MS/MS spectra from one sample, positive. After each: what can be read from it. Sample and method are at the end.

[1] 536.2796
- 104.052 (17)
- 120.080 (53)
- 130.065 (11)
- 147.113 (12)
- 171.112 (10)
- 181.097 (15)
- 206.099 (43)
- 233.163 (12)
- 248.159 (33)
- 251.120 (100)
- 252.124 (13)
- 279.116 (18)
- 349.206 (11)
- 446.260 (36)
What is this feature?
By mass alone: 130.065 C9H8N+, 120.080 C8H10N+. Commonly read as 120.080 (phenylalanine immonium), though other structures fit. RT = 4.7 min

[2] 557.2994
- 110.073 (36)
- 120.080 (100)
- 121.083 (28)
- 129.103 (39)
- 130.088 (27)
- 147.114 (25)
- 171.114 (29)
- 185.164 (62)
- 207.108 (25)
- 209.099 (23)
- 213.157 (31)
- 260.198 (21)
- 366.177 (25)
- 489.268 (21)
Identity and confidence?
By mass alone: 120.080 C8H10N+. Commonly read as 120.080 (phenylalanine immonium), though other structures fit. RT = 4.8 min

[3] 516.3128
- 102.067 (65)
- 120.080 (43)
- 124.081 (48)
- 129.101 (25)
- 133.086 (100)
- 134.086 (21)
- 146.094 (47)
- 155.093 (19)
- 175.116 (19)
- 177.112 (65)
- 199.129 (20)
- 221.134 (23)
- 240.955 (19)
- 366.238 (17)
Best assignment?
By mass alone: 120.080 C8H10N+. Commonly read as 120.080 (phenylalanine immonium), though other structures fit. RT = 4.8 min

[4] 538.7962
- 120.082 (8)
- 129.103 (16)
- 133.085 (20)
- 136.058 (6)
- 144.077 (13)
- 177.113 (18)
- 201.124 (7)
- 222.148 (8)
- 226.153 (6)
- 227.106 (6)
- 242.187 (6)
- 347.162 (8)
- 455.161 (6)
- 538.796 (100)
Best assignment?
By mass alone: 120.082 C8H10N+. Commonly read as 120.082 (phenylalanine immonium), though other structures fit. RT = 4.8 min

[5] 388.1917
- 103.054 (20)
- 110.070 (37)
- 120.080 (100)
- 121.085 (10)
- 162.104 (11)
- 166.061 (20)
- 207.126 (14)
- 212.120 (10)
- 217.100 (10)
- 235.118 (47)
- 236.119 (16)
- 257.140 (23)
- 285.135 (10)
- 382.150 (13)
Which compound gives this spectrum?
By mass alone: 120.080 C8H10N+, 103.054 C8H7+. Commonly read as 120.080 (phenylalanine immonium), though other structures fit. RT = 4.8 min

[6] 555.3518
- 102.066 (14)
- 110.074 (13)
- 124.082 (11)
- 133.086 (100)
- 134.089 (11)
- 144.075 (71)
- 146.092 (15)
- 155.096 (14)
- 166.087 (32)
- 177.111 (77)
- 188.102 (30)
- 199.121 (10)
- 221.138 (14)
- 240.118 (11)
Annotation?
By mass alone: 144.075 C5H10N3O2+. RT = 4.9 min

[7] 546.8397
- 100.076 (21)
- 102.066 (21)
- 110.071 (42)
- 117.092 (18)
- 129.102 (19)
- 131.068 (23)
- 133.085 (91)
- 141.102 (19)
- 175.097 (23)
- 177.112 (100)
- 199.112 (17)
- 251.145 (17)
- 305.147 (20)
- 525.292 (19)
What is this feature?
By mass alone: 117.092 C6H13O2+. RT = 4.9 min

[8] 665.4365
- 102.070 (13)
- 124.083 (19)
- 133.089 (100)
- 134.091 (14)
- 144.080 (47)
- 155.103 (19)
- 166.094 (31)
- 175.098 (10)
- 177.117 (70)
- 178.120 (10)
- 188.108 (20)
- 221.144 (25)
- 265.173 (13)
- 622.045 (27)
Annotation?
Unknown. RT = 5.1 min

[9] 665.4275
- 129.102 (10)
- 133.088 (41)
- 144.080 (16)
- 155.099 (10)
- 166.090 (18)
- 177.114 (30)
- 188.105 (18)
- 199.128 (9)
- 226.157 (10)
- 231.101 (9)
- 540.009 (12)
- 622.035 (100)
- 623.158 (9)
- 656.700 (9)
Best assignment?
By mass alone: 144.080 C10H10N+. RT = 5.2 min

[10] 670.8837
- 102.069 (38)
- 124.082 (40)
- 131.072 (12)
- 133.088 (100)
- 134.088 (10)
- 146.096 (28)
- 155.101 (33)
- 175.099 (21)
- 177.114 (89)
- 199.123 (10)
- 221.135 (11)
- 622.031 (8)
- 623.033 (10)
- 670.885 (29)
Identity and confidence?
By mass alone: 146.096 C10H12N+. RT = 5.2 min

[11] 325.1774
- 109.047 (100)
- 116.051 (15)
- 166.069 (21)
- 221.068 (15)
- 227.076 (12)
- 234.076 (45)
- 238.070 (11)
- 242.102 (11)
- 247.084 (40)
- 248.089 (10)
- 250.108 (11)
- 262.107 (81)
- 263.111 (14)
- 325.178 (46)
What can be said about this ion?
Ion formula C19H26NaO3+; adduct and structure open. Another ion of the same compound would help confirm this. Some main peaks are unassigned, so the spectrum may be mixed. RT = 5.3 min

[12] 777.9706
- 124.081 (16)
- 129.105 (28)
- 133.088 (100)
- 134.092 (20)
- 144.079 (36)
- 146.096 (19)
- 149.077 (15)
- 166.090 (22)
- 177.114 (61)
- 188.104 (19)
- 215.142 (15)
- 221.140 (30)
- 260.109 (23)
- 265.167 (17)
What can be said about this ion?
By mass alone: 146.096 C10H12N+. RT = 5.4 min

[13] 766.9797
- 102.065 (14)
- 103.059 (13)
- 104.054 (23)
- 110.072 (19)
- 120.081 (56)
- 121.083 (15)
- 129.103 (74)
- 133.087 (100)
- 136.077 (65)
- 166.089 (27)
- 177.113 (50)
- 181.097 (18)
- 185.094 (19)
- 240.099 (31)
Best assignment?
By mass alone: 120.081 C8H10N+, 102.065 C3H8N3O+. Commonly read as 120.081 (phenylalanine immonium), though other structures fit. RT = 5.4 min

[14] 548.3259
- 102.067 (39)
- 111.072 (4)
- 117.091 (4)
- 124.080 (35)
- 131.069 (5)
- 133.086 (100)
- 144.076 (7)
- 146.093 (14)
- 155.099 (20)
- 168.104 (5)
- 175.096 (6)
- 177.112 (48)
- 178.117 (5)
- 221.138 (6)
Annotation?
Ion formula probably C23H50NO13+. This spectrum alone may not be enough to confirm it. RT = 5.5 min.
Ranked candidates for C23H46O13 [M+NH4]+: O=COCCOCCOCCOCCOCCOCCOCCOCCOCCOCCOCCO (in silico), p=0.11 | none of these, p=0.89
Peaks: m/z 117.091 C6H13O2+ | m/z 131.069 C6H11O3+ | m/z 133.086 C6H13O3+ | m/z 175.096 C8H15O4+ | m/z 177.112 C8H17O4+ | m/z 221.138 C10H21O5+

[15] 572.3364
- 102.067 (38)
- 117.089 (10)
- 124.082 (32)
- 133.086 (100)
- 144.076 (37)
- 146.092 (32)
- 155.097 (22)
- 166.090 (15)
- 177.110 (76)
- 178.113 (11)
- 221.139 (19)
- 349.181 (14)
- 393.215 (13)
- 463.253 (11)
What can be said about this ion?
Tentatively [N-]=[N+]=NCCOCCOCCOCCOCCOCCOCCOCCOCCOCCOCCOCCO (C24H49N3O12, [M+H]+). This scan alone may not settle the call. RT = 5.5 min.
Ranked candidates for C24H49N3O12 [M+H]+: [N-]=[N+]=NCCOCCOCCOCCOCCOCCOCCOCCOCCOCCOCCOCCO, p=0.68 | none of these, p=0.32
Peaks: m/z 102.067 C3H8N3O+ | m/z 133.086 C6H13O3+ | m/z 144.076 C5H10N3O2+ | m/z 146.092 C5H12N3O2+ | m/z 221.139 C10H21O5+ | m/z 463.253 C22H39O10+

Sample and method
Source: Homo sapiens
Instrument: maXis
Material: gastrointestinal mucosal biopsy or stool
Method: aqueous extract, maXis
Data set: Human dataset
